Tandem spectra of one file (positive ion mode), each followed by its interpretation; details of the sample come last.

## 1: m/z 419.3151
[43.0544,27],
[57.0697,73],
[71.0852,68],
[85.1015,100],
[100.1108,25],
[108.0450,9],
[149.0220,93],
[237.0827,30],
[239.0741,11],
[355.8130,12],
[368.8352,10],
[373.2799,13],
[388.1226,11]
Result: Tentatively Diisononyl phthalate, CC(C)CCCCCCOC(=O)c1ccccc1C(=O)OCCCCCCC(C)C or a related isomer (C26H42O4, [M+H]+). Class: Benzene and substituted derivatives.
Possible structures for C26H42O4 [M+H]+ (probability): Diisononyl phthalate, CC(C)CCCCCCOC(=O)c1ccccc1C(=O)OCCCCCCC(C)C: 0.67 | Bis(3,5,5-trimethylhexyl) phthalate, CC(CCOC(=O)c1ccccc1C(=O)OCCC(C)CC(C)(C)C)CC(C)(C)C: 0.08 | other: 0.25
Peaks: 43.0544 = C3H7+ | 57.0697 = C4H9+ | 71.0852 = C5H11+ | 85.1015 = C6H13+ | 149.0220 = C8H5O3+

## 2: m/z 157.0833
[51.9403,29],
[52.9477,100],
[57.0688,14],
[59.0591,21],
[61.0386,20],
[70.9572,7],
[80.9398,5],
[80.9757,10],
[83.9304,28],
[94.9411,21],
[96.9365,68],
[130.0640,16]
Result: Likely inorganic or metal-containing ion.

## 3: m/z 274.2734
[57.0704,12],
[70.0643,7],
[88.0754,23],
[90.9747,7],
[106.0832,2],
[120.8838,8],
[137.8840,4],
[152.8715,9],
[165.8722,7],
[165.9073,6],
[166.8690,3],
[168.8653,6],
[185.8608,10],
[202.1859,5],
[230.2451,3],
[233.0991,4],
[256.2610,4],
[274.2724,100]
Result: Likely formula C16H35NO2 ([M+H]+, ion C16H36NO2+).

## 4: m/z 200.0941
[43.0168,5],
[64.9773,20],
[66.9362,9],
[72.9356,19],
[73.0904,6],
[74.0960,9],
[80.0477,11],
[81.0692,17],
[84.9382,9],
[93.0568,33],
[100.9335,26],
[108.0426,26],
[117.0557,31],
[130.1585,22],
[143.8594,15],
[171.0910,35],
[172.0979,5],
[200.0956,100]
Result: Mass differences fit CO to 172.0979. Fragments with one fitting formula: 171.0910 C11H11N2+, 81.0692 C6H9+, 74.0960 C4H12N+.

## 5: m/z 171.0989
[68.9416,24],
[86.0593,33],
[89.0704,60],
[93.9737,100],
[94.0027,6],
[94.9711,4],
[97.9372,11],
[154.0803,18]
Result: No confident match or formula.

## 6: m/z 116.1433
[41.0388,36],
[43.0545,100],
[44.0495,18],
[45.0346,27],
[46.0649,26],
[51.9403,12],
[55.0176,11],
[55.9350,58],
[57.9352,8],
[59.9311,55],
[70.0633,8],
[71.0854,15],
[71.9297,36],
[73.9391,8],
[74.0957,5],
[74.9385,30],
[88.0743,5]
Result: Likely formula C7H17N ([M+H]+, ion C7H18N+). Much of the strong signal is not assigned to this ion.

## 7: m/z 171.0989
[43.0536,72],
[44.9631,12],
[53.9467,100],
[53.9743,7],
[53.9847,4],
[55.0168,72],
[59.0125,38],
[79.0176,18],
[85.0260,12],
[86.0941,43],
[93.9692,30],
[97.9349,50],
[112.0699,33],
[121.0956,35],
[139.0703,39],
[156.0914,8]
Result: Fragments with one fitting formula: 55.0168 C3H3O+, 43.0536 C3H7+.

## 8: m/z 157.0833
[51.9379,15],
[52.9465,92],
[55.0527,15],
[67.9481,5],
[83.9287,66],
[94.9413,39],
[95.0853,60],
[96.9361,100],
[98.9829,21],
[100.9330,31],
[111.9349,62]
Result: Likely inorganic or metal-containing ion.

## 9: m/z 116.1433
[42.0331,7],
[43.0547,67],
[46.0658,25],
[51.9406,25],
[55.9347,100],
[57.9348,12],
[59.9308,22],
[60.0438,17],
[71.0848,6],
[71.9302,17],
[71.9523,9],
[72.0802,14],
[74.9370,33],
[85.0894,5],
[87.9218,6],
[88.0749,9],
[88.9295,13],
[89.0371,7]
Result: Likely formula C7H17N ([M+H]+, ion C7H18N+). Much of the strong signal is not assigned to this ion.

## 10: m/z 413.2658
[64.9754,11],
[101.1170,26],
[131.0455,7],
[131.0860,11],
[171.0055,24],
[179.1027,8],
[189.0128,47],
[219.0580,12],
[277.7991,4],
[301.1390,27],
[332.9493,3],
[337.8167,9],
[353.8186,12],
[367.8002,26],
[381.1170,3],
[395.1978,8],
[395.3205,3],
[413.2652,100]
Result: The ion is C24H38NaO4+.

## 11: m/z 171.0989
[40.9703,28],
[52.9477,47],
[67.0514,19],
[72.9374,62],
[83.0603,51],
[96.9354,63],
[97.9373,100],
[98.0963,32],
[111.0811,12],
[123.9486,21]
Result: Fragments with one fitting formula: 98.0963 C6H12N+.

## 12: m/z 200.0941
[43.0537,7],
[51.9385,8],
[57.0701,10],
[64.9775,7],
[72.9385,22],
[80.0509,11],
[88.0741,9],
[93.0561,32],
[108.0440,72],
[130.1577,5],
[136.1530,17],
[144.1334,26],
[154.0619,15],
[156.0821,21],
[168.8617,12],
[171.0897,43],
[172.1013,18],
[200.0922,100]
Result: Fragments with one fitting formula: 57.0701 C4H9+, 43.0537 C3H7+.

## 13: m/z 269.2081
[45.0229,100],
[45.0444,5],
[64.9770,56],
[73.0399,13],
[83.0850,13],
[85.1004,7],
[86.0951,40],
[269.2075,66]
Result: Fragments with one fitting formula: 85.1004 C6H13+.

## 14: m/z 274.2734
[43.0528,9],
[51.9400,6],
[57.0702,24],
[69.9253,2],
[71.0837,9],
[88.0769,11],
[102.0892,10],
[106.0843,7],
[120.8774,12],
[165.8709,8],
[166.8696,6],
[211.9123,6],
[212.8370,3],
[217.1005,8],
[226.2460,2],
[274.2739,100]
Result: The ion is C16H36NO2+.

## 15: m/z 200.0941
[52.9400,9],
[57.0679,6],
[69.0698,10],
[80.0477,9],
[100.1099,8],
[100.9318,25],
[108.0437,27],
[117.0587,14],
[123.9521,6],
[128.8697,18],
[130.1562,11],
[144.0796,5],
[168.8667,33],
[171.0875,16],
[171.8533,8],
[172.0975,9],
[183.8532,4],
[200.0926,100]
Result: Fragments with one fitting formula: 144.0796 C10H10N+, 69.0698 C5H9+.

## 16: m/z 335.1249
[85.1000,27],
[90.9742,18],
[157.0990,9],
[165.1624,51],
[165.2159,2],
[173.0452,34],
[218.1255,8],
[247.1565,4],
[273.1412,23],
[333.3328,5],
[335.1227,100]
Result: Formula candidates: C17H23N2OS2+ (score 0.18, explains 59%). Fragments with one fitting formula: 85.1000 C6H13+.

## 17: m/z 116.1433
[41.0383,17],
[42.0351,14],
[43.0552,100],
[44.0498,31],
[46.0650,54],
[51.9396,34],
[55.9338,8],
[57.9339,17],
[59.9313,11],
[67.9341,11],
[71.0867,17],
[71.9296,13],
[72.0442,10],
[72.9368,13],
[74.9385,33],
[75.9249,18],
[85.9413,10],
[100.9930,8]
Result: Likely formula C7H17N ([M+H]+, ion C7H18N+).

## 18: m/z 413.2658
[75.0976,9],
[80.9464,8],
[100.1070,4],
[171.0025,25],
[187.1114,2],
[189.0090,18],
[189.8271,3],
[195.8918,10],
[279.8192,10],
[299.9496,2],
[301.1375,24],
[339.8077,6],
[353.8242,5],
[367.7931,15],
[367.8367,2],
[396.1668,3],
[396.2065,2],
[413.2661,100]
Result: The ion is C24H38NaO4+. Much of the strong signal is not assigned to this ion.

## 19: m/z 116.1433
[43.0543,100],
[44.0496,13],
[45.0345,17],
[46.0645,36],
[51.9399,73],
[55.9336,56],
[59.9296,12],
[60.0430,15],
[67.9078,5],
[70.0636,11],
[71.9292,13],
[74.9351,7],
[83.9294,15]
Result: Likely formula C7H17N ([M+H]+, ion C7H18N+). Much of the strong signal is not assigned to this ion.

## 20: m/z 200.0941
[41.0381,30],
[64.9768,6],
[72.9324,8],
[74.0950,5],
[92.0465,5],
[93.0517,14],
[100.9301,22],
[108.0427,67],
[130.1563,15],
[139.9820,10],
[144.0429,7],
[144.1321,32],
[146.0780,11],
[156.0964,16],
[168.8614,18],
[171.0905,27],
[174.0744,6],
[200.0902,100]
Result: Fragments with one fitting formula: 171.0905 C11H11N2+, 41.0381 C3H5+.

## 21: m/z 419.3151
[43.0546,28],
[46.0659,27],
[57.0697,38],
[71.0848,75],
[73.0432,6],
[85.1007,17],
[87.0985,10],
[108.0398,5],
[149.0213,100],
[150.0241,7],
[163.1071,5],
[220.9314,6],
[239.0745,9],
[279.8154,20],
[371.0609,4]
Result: Best ion formula, uncertain: C26H43O4+. This spectrum alone may not be enough to confirm it.
Peaks: 43.0546 = C3H7+ | 57.0697 = C4H9+ | 71.0848 = C5H11+ | 85.1007 = C6H13+

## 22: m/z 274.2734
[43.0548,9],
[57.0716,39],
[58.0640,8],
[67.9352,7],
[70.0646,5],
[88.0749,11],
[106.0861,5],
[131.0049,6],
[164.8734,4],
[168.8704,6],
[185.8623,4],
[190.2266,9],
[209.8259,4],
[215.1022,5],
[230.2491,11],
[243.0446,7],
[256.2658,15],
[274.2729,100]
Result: The ion is C16H36NO2+.

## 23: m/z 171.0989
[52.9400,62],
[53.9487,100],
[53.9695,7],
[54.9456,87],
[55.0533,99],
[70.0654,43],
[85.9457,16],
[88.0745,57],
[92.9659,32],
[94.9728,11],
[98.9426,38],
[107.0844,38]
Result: Fragments with one fitting formula: 107.0844 C8H11+, 55.0533 C4H7+.

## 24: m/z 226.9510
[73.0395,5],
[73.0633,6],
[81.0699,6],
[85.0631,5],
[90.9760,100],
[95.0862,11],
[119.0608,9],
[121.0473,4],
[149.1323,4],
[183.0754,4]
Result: Likely salt cluster ion: C3H3O6Na4+.

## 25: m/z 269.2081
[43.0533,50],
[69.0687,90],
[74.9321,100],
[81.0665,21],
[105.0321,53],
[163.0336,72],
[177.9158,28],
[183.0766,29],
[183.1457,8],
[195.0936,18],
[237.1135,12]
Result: Fragments with one fitting formula: 69.0687 C5H9+, 43.0533 C3H7+.

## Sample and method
Source: Homo sapiens
Acquired on: 6545 Q-TOF LC/MS
Study: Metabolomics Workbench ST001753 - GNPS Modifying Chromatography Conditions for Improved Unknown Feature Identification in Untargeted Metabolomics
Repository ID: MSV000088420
